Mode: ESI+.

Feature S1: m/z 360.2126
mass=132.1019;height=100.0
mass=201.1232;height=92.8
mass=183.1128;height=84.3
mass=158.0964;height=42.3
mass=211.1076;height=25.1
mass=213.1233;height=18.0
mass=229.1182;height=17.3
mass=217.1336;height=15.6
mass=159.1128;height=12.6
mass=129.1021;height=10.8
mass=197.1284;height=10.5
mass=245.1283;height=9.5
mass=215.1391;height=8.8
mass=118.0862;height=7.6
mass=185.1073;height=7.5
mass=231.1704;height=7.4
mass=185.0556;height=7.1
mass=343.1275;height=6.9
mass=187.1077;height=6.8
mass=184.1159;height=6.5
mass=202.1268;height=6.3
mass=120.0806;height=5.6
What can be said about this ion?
Tentatively Glu-Val-Leu, CC(C)CC(NC(=O)C(NC(=O)C(N)CCC(=O)O)C(C)C)C(=O)O or a related isomer (C16H29N3O6, [M+H]+). tR 1.9 min.

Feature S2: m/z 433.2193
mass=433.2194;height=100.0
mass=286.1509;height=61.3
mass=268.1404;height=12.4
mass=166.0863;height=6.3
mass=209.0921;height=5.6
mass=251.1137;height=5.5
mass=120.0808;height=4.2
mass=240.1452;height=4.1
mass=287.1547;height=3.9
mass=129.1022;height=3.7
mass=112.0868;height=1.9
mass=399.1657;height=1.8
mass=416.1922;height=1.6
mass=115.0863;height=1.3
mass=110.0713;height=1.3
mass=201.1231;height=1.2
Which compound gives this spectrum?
Ion C20H29N6O5+, likely [M+H]+ of C20H28N6O5; structure open. Class: Polypeptides. tR 2.0 min.

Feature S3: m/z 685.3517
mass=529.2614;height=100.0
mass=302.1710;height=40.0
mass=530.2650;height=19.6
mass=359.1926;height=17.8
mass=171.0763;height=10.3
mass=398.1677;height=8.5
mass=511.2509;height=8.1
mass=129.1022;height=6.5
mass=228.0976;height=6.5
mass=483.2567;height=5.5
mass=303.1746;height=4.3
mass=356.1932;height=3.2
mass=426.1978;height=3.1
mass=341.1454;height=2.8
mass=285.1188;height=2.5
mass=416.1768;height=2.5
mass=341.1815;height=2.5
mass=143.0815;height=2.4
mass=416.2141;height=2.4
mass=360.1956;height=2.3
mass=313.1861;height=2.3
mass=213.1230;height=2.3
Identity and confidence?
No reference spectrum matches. Tentative formulas, best first: C29H49N8O11+ (score 0.16, explains 100%). Small ions: 171.0763 C7H11N2O3+, 129.1022 C6H13N2O+. tR 2.0 min.

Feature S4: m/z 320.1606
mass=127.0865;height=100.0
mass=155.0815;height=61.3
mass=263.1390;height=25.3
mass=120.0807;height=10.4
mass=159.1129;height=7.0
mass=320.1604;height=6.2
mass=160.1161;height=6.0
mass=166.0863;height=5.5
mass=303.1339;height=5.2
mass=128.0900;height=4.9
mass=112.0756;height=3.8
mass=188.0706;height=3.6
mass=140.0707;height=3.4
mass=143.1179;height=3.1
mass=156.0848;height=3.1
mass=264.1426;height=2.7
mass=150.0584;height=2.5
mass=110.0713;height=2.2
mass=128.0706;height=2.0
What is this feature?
Assigned ions: 155.0815 C7H11N2O2+, 127.0865 C6H11N2O+. [M+H]+ of C16H21N3O4; probably Gly-Pro-Phe, NCC(=O)N1CCCC1C(=O)NC(Cc1ccccc1)C(=O)O or a near isomer. Class: Polypeptides. tR 2.0 min.
Structure candidates for C16H21N3O4 [M+H]+, most likely first: Gly-Pro-Phe, NCC(=O)N1CCCC1C(=O)NC(Cc1ccccc1)C(=O)O (73%); other (27%)

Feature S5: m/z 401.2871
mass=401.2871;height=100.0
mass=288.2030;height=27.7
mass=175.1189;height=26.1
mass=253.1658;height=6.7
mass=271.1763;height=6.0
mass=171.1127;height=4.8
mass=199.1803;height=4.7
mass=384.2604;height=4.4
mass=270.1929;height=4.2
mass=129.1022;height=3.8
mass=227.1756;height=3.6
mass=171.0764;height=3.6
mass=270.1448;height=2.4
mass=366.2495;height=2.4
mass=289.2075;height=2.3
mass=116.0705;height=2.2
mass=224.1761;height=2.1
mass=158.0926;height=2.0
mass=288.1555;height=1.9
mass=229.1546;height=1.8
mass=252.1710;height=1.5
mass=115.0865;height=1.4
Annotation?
Peaks explained: 288.2030 C12H26N5O3+, 271.1763 C12H23N4O3+, 253.1658 C12H21N4O2+, 199.1803 C11H23N2O+, 175.1189 C6H15N4O2+, 171.1127 C8H15N2O2+. [M+H]+ of C18H36N6O4; probably IIR, CCC(C)C(N)C(=O)NC(C(=O)NC(CCCN=C(N)N)C(=O)O)C(C)CC or a near isomer. Class: Polypeptides. tR 2.1 min.

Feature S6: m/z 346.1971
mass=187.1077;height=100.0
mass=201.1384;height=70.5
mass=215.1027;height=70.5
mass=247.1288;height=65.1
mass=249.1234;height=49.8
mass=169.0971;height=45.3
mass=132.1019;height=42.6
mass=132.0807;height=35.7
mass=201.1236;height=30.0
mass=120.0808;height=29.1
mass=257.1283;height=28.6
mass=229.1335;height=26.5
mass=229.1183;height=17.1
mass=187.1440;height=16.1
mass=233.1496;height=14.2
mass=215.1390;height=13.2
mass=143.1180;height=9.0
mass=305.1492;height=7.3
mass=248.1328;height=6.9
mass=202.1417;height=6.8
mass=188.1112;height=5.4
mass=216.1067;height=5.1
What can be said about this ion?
Assigned ions: 201.1384 C13H17N2+, 187.1077 C8H15N2O3+. Tentatively Ile-Asp-Val, CCC(C)C(N)C(=O)NC(CC(=O)O)C(=O)NC(C(=O)O)C(C)C or a related isomer (C15H27N3O6, [M+H]+). Class: Polypeptides. tR 2.1 min.

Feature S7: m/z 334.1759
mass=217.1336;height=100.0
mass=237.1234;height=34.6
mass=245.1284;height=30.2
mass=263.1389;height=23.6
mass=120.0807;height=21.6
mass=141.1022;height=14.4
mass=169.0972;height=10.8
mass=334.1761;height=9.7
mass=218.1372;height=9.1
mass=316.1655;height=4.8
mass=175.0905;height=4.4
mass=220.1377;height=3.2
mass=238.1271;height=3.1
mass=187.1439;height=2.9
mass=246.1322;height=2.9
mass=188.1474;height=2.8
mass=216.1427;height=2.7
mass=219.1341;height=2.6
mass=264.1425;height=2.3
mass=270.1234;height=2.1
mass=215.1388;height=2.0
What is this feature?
Fragment formulas: 263.1389 C14H19N2O3+, 245.1284 C14H17N2O2+, 237.1234 C12H17N2O3+, 217.1336 C13H17N2O+, 141.1022 C7H13N2O+, 120.0807 C8H10N+. Tentatively Pro-Phe-Ala, CC(NC(=O)C(Cc1ccccc1)NC(=O)C1CCCN1)C(=O)O or a related isomer (C17H23N3O4, [M+H]+). Class: Polypeptides. tR 2.0 min.
Structure candidates for C17H23N3O4 [M+H]+, most likely first: Pro-Phe-Ala, CC(NC(=O)C(Cc1ccccc1)NC(=O)C1CCCN1)C(=O)O (37%); other (63%)

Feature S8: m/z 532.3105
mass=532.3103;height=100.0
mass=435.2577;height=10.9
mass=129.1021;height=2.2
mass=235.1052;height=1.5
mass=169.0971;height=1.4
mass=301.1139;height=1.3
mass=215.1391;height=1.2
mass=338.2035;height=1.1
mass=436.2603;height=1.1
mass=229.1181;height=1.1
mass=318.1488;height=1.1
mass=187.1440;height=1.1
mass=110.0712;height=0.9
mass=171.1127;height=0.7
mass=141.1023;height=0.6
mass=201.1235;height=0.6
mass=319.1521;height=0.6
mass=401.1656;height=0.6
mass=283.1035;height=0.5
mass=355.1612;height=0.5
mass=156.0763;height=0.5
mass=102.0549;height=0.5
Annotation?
Tentative composition C25H43N5NaO6+. tR 2.1 min.

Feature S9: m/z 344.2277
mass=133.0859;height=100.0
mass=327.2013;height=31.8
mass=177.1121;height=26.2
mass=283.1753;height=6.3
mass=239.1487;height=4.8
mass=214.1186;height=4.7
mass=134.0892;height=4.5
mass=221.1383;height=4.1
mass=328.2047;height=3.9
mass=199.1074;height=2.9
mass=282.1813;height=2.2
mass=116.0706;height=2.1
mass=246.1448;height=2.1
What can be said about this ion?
Main product ions: 327.2013 C14H31O8+, 133.0859 C6H13O3+. [M+NH4]+ of C14H30O8, probably heptaethylene glycol, OCCOCCOCCOCCOCCOCCOCCO. Class: Organooxygen compounds. tR 2.0 min.
Structure candidates for C14H30O8 [M+NH4]+, most likely first: heptaethylene glycol, OCCOCCOCCOCCOCCOCCOCCO (80%); other (20%)

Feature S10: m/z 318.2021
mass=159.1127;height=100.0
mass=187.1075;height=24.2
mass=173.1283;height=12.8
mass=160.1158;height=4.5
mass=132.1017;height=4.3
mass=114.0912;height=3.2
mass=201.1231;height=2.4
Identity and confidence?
Ion C14H28N3O5+, likely [M+H]+ of C14H27N3O5; structure open. Class: Carboxylic acids and derivatives. tR 1.8 min.
Structure candidates for C14H27N3O5 [M+H]+, most likely first: Ser-Val-Leu, CC(C)CC(NC(=O)C(NC(=O)C(N)CO)C(C)C)C(=O)O (25%); Ser-Val-Ile, CCC(C)C(NC(=O)C(NC(=O)C(N)CO)C(C)C)C(=O)O (12%); other (63%)

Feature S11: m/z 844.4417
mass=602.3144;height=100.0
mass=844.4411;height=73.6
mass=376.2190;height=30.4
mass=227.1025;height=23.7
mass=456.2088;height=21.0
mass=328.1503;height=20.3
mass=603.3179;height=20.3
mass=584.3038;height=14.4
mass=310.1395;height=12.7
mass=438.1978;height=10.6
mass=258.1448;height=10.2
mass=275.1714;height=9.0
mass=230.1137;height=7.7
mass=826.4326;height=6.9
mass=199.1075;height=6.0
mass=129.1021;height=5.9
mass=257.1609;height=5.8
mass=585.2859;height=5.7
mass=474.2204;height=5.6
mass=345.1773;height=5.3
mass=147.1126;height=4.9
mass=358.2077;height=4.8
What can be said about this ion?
Tentative composition C36H62N9O14+. tR 1.9 min.

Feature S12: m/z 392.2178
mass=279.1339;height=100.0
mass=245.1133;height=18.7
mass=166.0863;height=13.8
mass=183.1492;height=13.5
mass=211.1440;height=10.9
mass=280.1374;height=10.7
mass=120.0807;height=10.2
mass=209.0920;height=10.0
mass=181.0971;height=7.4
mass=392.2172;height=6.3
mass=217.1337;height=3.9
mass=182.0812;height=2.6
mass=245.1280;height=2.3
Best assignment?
Main product ions: 279.1339 C14H19N2O4+, 245.1133 C10H17N2O5+, 211.1440 C11H19N2O2+, 183.1492 C10H19N2O+, 166.0863 C9H12NO2+, 120.0807 C8H10N+. Tentatively Ile-Pro-Tyr, CCC(C)C(N)C(=O)N1CCCC1C(=O)NC(Cc1ccc(O)cc1)C(=O)O or a related isomer (C20H29N3O5, [M+H]+). Class: Carboxylic acids and derivatives. tR 2.1 min.
Structure candidates for C20H29N3O5 [M+H]+, most likely first: Ile-Pro-Tyr, CCC(C)C(N)C(=O)N1CCCC1C(=O)NC(Cc1ccc(O)cc1)C(=O)O (16%); Leu-Pro-Tyr, CC(C)CC(N)C(=O)N1CCCC1C(=O)NC(Cc1ccc(O)cc1)C(=O)O (11%); other (73%)

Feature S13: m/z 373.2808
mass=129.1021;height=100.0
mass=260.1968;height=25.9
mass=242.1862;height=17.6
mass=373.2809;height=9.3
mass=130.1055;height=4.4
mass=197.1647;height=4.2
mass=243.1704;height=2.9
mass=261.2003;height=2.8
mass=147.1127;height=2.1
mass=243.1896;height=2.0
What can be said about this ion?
Tentatively Lys-Ile-Leu, CCC(C)C(NC(=O)C(N)CCCCN)C(=O)NC(CC(C)C)C(=O)O or a related isomer (C18H36N4O4, [M+H]+). Class: Polypeptides. tR 2.0 min.

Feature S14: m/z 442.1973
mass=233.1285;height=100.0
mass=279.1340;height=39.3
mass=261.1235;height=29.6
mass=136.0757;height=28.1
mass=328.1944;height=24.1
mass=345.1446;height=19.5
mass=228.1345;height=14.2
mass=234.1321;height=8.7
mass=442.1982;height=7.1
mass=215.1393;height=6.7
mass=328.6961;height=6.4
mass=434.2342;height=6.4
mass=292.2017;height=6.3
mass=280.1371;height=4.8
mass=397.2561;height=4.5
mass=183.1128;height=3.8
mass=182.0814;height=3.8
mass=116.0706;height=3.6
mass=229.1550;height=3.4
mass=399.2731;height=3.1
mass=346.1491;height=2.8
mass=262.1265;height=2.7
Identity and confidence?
Main product ions: 345.1446 C18H21N2O5+, 279.1340 C14H19N2O4+, 261.1235 C14H17N2O3+, 233.1285 C13H17N2O2+, 228.1345 C10H18N3O3+, 136.0757 C8H10NO+. Tentatively Pro-Tyr-Tyr, O=C(O)C(Cc1ccc(O)cc1)NC(=O)C(Cc1ccc(O)cc1)NC(=O)C1CCCN1 or a related isomer (C23H27N3O6, [M+H]+). Class: Polypeptides. tR 2.0 min.
Structure candidates for C23H27N3O6 [M+H]+, most likely first: Pro-Tyr-Tyr, O=C(O)C(Cc1ccc(O)cc1)NC(=O)C(Cc1ccc(O)cc1)NC(=O)C1CCCN1 (38%); other (62%)

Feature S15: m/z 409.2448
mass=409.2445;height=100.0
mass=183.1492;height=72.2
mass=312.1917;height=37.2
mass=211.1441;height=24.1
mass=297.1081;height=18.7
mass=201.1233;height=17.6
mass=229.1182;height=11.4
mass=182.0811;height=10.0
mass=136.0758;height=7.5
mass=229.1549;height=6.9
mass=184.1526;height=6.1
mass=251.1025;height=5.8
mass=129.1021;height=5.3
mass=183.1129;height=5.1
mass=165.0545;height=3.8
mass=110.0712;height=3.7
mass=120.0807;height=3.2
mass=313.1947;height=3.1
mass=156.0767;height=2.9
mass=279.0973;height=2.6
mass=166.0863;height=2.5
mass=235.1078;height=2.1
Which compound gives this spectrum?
Ion C20H33N4O5+, likely [M+H]+ of C20H32N4O5; structure open. tR 1.9 min.

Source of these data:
Source: Pseudomonas sp. GV054
MS platform: Q Exactive
Material: culture supernatant
Method: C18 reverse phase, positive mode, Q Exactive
Strain: Pseudomonas sp. GV054
Extract: methanol-water (1:1)
Medium: R2A
Dataset: Populus trees 153 microbial isolates
Repository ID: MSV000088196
